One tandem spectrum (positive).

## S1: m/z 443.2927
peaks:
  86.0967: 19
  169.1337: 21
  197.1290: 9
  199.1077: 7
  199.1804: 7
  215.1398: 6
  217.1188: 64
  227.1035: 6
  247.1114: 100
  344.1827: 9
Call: Fragments with one fitting formula: 169.1337 C9H17N2O+, 86.0967 C5H12N+. Possible markers: 86.0967 (leucine or isoleucine immonium). No confident formula. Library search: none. Eluted at 117 s.

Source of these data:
Sample origin: Bacillus subtilis
MS platform: Q Exactive
Preparation in this study: Cells grown in LB, quenched in cold methanol, sonicated, dried, resuspended in 50% methanol with 1% formic acid. Q Exactive, C18 Kinetex column, water/acetonitrile with formic acid gradient, positive mode data-dependent MS/MS.
Study: Bacillus-Fungus interaction IV
